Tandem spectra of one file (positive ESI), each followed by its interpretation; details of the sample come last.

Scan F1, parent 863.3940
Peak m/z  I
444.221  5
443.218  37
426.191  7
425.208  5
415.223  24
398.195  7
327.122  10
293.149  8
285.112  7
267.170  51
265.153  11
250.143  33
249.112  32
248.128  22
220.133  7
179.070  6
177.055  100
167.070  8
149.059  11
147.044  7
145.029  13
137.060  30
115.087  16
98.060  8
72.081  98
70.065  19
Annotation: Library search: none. No formula scored well. Low-mass fragments fit 115.087 C5H11N2O+, 98.060 C5H8NO+, 72.081 C4H10N+, 70.065 C4H8N+. Commonly read as 70.065 (proline immonium), though other structures fit. Retention 3.1 min.

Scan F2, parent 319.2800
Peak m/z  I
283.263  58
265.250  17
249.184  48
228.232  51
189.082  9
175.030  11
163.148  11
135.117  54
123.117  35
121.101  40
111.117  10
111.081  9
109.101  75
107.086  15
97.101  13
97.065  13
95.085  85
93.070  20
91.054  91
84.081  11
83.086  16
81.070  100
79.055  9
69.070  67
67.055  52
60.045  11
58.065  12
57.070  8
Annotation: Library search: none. No formula scored well. Low-mass fragments fit 111.117 C8H15+, 111.081 C7H11O+, 109.101 C8H13+, 107.086 C8H11+, 97.101 C7H13+, 97.065 C6H9O+, 95.085 C7H11+, 93.070 C7H9+, 91.054 C7H7+, 84.081 C5H10N+, 83.086 C6H11+, 81.070 C6H9+, 79.055 C6H7+, 69.070 C5H9+, 67.055 C5H7+, 60.045 C2H6NO+, 58.065 C3H8N+, 57.070 C4H9+. Commonly read as 91.054 (benzyl or tropylium), though other structures fit. Retention 3.1 min.

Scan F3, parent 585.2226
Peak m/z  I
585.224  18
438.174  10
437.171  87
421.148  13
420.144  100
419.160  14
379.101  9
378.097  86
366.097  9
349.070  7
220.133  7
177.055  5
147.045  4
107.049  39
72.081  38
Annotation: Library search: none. No formula scored well. Low-mass fragments fit 107.049 C7H7O+, 72.081 C4H10N+. Retention 3.1 min.

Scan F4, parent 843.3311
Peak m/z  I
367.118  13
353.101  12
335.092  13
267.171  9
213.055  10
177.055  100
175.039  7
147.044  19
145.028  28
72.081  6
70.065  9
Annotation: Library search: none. No formula scored well. Low-mass fragments fit 72.081 C4H10N+, 70.065 C4H8N+. Retention 3.2 min.

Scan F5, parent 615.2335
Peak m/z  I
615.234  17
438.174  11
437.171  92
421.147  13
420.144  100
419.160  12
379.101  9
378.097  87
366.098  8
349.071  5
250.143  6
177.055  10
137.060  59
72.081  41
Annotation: Ion formula probably C34H35N2O9+. A better scan would help confirm this. Retention 3.2 min.
Fragment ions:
  m/z 615.234 precursor
  m/z 437.171 C24H25N2O6+
  m/z 420.144 C24H22NO6+
  m/z 419.160 C24H23N2O5+
  m/z 378.097 C21H16NO6+
  m/z 366.098 C20H16NO6+
  m/z 349.071 C20H13O6+
  m/z 250.143 C14H20NO3+
  m/z 177.055 C10H9O3+
  m/z 137.060 C8H9O2+
  m/z 72.081 C4H10N+

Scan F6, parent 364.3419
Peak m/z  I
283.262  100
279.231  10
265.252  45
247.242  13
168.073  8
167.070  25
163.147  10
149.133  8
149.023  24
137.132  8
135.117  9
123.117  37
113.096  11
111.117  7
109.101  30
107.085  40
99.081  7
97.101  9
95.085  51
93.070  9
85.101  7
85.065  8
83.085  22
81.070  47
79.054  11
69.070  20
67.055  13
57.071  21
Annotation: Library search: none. No formula scored well. Low-mass fragments fit 163.147 C12H19+, 149.133 C11H17+, 137.132 C10H17+, 135.117 C10H15+, 123.117 C9H15+, 111.117 C8H15+, 109.101 C8H13+, 107.085 C8H11+, 99.081 C6H11O+, 97.101 C7H13+, 95.085 C7H11+, 93.070 C7H9+, 85.101 C6H13+, 83.085 C6H11+, 81.070 C6H9+, 79.054 C6H7+, 69.070 C5H9+, 67.055 C5H7+, 57.071 C4H9+. Retention 3.2 min.

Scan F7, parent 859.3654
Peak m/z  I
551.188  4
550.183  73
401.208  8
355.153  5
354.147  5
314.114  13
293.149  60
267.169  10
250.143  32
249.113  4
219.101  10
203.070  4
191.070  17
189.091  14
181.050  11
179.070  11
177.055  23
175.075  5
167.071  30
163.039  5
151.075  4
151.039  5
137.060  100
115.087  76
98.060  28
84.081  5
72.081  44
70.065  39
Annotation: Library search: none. No formula scored well. Low-mass fragments fit 115.087 C5H11N2O+, 98.060 C5H8NO+, 72.081 C4H10N+, 70.065 C4H8N+. Commonly read as 70.065 (proline immonium), though other structures fit. Retention 3.2 min.

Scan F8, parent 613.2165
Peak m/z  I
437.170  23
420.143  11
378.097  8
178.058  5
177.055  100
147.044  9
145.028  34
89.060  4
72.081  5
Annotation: Ion formula probably C34H33N2O9+. Retention 3.2 min.
Fragment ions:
  m/z 437.170 C24H25N2O6+
  m/z 420.143 C24H22NO6+
  m/z 378.097 C21H16NO6+
  m/z 177.055 C10H9O3+
  m/z 147.044 C9H7O2+
  m/z 145.028 C9H5O2+
  m/z 72.081 C4H10N+

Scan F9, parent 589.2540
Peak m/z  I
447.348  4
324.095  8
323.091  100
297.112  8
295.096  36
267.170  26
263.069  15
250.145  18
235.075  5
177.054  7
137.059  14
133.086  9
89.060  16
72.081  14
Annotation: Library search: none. No formula scored well. Low-mass fragments fit 133.086 C6H13O3+, 89.060 C4H9O2+, 72.081 C4H10N+. Commonly read as 89.060 (polyethylene glycol unit), though other structures fit. Retention 3.3 min.

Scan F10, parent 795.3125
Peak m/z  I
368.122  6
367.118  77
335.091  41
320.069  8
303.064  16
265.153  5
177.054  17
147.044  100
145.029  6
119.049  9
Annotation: Ion formula probably C44H47N2O12+. Retention 3.4 min.
Fragment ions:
  m/z 367.118 C21H19O6+
  m/z 335.091 C20H15O5+
  m/z 303.064 C19H11O4+
  m/z 177.054 C10H9O3+
  m/z 147.044 C9H7O2+
  m/z 145.029 C9H5O2+
  m/z 119.049 C8H7O+

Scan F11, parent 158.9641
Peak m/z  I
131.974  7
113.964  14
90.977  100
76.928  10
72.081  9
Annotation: Likely inorganic or metal-containing ion. Retention 3.5 min.

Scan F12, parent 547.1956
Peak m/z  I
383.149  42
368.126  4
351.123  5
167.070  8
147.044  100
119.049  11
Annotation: C31H31O9+; most likely C31H30O9 as [M+H]+. No structure assigned. Retention 3.5 min.
Fragment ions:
  m/z 383.149 C22H23O6+
  m/z 351.123 C21H19O5+
  m/z 167.070 C9H11O3+
  m/z 147.044 C9H7O2+
  m/z 119.049 C8H7O+

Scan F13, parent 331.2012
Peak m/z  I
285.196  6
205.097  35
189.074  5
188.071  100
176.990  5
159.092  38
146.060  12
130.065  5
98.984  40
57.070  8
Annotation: [M+H]+ of C19H26N2O3, probably Trp-C8:0, CCCCCCCC(=O)NC(Cc1c[nH]c2ccccc12)C(=O)O. Class: Carboxylic acids and derivatives. Retention 3.7 min.
Fragment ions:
  m/z 285.196 C18H25N2O+ loss of CH2O2
  m/z 205.097 C11H13N2O2+
  m/z 188.071 C11H10NO2+
  m/z 159.092 C10H11N2+ tryptophan immonium
  m/z 146.060 C9H8NO+
  m/z 130.065 C9H8N+ indolylmethyl (quinolinium)
  m/z 57.070 C4H9+
Candidates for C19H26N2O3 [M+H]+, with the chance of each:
  Trp-C8:0, CCCCCCCC(=O)NC(Cc1c[nH]c2ccccc12)C(=O)O (86%)
  not listed (14%)

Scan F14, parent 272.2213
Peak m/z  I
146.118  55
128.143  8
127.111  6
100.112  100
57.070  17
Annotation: [M+H]+ of C15H29NO3, probably 2-(octanoylamino)heptanoic acid, CCCCCCCC(=O)NC(CCCCC)C(=O)O. Class: Carboxylic acids and derivatives. Retention 4.0 min.
Fragment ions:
  m/z 146.118 C7H16NO2+
  m/z 128.143 C8H18N+
  m/z 127.111 C8H15O+
  m/z 100.112 C6H14N+
  m/z 57.070 C4H9+
Candidates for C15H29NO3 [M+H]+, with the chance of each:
  2-(octanoylamino)heptanoic acid, CCCCCCCC(=O)NC(CCCCC)C(=O)O (82%)
  not listed (18%)

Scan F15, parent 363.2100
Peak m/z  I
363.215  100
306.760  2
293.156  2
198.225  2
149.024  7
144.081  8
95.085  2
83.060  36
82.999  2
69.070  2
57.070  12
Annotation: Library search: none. Formula candidates: C16H31N2O7+, score 0.19. Low-mass fragments fit 144.081 C10H10N+, 95.085 C7H11+, 83.060 C4H7N2+, 57.070 C4H9+. Retention 4.0 min.

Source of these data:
Source given for the study: environmental samples
Acquired on: Q Exactive
Preparation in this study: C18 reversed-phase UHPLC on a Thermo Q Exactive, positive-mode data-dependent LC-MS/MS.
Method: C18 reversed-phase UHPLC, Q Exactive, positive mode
Data set: EMP 500 Metabolomics
Repository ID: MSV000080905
